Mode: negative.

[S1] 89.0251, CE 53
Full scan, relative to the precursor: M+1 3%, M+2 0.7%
strong (>30%): 89.0250 [C3H5O3- precursor]
weak (<5%): 71.0139 [C3H3O2- loss of H2O] 72.9930 [C2HO3- loss of CH4] 87.0093
Result: Ion C3H5O3-, likely [M-H]- of C3H6O3; structure open. Elutes at 551 s.
Ranked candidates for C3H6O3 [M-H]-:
  Lactic acid, CC(O)C(=O)O: 0.12
  1,1-dihydroxypropan-2-one, CC(=O)C(O)O: 0.08
  Dihydroxyacetone, O=C(CO)CO: 0.06
  prop-2-ene-1,1,2-triol, C=C(O)C(O)O: 0.05
  3,3-dihydroxypropanal, O=CCC(O)O: 0.04
  none of these: 0.65

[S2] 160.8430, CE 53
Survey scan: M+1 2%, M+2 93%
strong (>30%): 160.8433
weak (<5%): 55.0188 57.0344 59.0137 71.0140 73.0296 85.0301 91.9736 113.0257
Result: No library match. Formula: undetermined. Elutes at 580 s.

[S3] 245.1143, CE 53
strong (>30%): 59.0137 [C2H3O2- loss of C8H14N2O3] 101.0255 [C4H5O3- loss of C6H12N2O2] 119.0360 [C4H7O4- loss of C6H10N2O] 130.0885 [C6H12NO2- loss of C4H5NO3] 227.1051 [C10H15N2O4- loss of H2O]
medium (5-30%): 71.0139 [C3H3O2- loss of C7H14N2O3] 72.9931 [C2HO3- loss of C8H16N2O2] 89.0250 [C3H5O3- loss of C7H12N2O2] 91.9741 109.0182 [C5H3NO2-•] 113.0369 [C4H5N2O2- loss of C6H12O3] 140.0730 [C7H10NO2- loss of C3H7NO3] 142.9952 209.0676
Result: Ion C10H17N2O5-, likely [M-H]- of C10H18N2O5; structure open. Likely class: Carboxylic acids and derivatives. This scan alone may not settle the call. The spectrum may be mixed. Elutes at 587 s.
Ranked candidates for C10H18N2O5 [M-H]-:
  aspartylleucine, CC(C)CC(NC(=O)C(N)CC(=O)O)C(=O)O: 0.10
  Asp-Ile, CCC(C)C(NC(=O)C(N)CC(=O)O)C(=O)O: 0.09
  none of these: 0.81

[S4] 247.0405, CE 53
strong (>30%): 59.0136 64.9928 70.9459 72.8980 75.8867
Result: Likely inorganic or metal-containing ion. The spectrum may be mixed. Elutes at 590 s.

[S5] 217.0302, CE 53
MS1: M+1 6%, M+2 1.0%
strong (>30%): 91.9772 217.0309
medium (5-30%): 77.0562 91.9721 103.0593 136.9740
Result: Likely inorganic or metal-containing ion. Elutes at 600 s.

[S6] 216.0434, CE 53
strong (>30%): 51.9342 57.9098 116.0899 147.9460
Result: Likely inorganic or metal-containing ion. The spectrum may be mixed. Elutes at 600 s.

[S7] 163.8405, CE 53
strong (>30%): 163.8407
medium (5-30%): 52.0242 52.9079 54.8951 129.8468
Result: Likely inorganic or metal-containing ion. Elutes at 603 s.

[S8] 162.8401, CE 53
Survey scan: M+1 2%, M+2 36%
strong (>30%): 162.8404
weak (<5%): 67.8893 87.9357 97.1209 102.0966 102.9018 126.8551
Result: Likely inorganic or metal-containing ion. Elutes at 606 s.

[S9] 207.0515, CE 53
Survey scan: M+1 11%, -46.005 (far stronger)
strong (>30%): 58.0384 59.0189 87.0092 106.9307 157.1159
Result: Ion formula probably C7H11O7-. Another ion of the same compound would help confirm this. Some main peaks are unassigned, so the spectrum may be mixed. Elutes at 613 s.

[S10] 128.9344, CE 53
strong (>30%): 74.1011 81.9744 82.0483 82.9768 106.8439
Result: Likely inorganic or metal-containing ion. The spectrum may be mixed. Elutes at 650 s.

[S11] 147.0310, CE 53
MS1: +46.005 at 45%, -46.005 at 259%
strong (>30%): 59.0137 [C2H3O2- loss of C3H4O3] 85.0299 [C4H5O2- loss of CH2O3] 87.0094 [C3H3O3- loss of C2H4O2] 87.9260 93.0649 102.9497 147.0306 [C5H7O5- precursor]
medium (5-30%): 59.0169
Result: Ion formula probably C5H7O5-. Elutes at 656 s.

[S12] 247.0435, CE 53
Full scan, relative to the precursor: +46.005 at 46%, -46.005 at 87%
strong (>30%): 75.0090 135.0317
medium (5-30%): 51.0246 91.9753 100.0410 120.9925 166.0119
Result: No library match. Formula: undetermined. Elutes at 662 s.

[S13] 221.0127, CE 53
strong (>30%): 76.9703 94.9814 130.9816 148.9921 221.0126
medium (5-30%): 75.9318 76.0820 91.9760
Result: Likely inorganic or metal-containing ion. Elutes at 666 s.

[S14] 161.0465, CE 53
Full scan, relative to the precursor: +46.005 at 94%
strong (>30%): 59.0137 [C2H3O2- loss of C4H6O3] 73.0297 [C3H5O2- loss of C3H4O3]
medium (5-30%): 91.9766 131.0363 [C5H7O4- loss of CH2O]
Result: Ion formula probably C6H9O5-. Elutes at 698 s.

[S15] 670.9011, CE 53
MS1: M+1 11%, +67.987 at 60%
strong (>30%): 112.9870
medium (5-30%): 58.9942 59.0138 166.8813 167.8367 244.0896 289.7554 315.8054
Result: Likely inorganic or metal-containing ion. Elutes at 698 s.

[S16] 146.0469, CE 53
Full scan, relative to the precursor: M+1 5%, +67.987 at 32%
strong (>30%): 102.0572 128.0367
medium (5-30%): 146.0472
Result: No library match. Formula: undetermined. Losses from the precursor: H2O to 128.0367, CO2 to 102.0572. Elutes at 701 s.

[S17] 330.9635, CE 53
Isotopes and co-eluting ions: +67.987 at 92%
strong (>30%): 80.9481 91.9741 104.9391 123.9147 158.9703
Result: Likely inorganic or metal-containing ion. Elutes at 711 s.

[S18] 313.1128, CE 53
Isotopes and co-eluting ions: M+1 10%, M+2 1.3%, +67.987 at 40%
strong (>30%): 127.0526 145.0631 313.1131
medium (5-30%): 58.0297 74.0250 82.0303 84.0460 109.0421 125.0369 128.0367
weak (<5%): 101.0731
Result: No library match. Formula: undetermined. Elutes at 720 s.

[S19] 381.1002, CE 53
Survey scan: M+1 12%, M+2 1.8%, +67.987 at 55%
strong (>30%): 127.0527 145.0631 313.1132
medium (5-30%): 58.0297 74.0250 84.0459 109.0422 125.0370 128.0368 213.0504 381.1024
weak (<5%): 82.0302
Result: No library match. Formula: undetermined. Elutes at 720 s.

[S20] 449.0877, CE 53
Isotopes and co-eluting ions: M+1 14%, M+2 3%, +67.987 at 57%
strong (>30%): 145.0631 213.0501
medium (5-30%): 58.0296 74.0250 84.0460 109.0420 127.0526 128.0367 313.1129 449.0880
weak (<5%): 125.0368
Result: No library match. Formula: undetermined. Elutes at 720 s.

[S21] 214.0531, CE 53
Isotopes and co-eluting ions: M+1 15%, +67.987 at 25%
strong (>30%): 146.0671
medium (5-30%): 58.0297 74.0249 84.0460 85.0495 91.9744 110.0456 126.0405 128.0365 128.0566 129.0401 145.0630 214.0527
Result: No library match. Formula: undetermined. Elutes at 720 s.

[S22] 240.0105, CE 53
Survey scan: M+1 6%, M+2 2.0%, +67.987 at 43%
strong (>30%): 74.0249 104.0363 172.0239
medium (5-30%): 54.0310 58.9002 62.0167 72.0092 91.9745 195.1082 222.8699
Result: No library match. Formula: undetermined. Elutes at 731 s.

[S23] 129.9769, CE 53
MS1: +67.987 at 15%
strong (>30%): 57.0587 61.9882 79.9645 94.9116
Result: Likely inorganic or metal-containing ion. Elutes at 747 s.

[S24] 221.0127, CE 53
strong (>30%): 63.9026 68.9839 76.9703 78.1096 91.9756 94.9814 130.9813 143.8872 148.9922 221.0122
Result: Likely inorganic or metal-containing ion. Elutes at 770 s.

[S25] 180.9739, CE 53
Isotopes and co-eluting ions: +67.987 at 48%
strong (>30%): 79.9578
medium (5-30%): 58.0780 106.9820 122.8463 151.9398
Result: Likely inorganic or metal-containing ion. Elutes at 774 s.

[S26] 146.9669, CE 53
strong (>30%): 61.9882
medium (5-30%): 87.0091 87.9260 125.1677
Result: Likely inorganic or metal-containing ion. The spectrum may be mixed. Elutes at 786 s.

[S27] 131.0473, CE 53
strong (>30%): 74.0250 [C2H4NO2- loss of C2H3NO] 85.0666 87.0570 [C3H7N2O- loss of CO2]
Result: Ion C4H7N2O3-, likely [M-H]- of C4H8N2O3; structure open. The spectrum may be mixed. Elutes at 790 s.
Ranked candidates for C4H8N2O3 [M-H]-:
  Glycyl-glycine, NCC(=O)NCC(=O)O: 0.10
  none of these: 0.90

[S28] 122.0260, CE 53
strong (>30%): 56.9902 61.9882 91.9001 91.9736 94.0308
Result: Likely inorganic or metal-containing ion. Elutes at 790 s.

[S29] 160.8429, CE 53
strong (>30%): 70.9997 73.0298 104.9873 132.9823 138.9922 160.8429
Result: Likely inorganic or metal-containing ion. This scan alone may not settle the call. The spectrum may be mixed. Elutes at 856 s.

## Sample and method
Sample origin: Rattus norvegicus
Instrument: Thermo Q Exactive Orbitrap
Health: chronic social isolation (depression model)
Material: serum
Dose: 15 mg/kg/day
Treatment: fluoxetine
Time: 3 weeks treatment
Run details: group: Chronic social isolation
Project: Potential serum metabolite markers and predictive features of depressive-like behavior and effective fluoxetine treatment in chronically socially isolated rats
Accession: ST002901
